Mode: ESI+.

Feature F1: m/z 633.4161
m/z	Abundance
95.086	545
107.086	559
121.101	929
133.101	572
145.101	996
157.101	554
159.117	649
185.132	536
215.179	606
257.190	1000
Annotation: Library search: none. No formula scored well. Fragments with one fitting formula: 157.101 C12H13+, 107.086 C8H11+, 95.086 C7H11+. Retention 6.2 min.

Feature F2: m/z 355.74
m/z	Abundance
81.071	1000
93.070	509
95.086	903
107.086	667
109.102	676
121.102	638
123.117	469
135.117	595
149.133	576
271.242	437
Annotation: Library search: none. No formula scored well. Fragments with one fitting formula: 149.133 C11H17+, 123.117 C9H15+, 109.102 C8H13+, 107.086 C8H11+, 95.086 C7H11+, 93.070 C7H9+, 81.071 C6H9+. Retention 6.2 min.

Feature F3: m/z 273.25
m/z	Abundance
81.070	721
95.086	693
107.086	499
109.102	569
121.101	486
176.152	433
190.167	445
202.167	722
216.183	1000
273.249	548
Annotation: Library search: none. No formula scored well. Retention 6.2 min.

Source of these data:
Source: Euphorbiaceae
Acquired on: Q-Exactive Plus
Preparation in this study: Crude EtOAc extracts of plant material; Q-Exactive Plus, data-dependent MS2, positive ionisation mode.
Extract: ethyl acetate
Material: plant crude extract
Setting: New Caledonia
Method: Q-Exactive Plus, ddMS2, positive mode
Dataset: New Caledonian Euphorbiaceae part1
Keywords: euphorbiaceae, new-caledonia
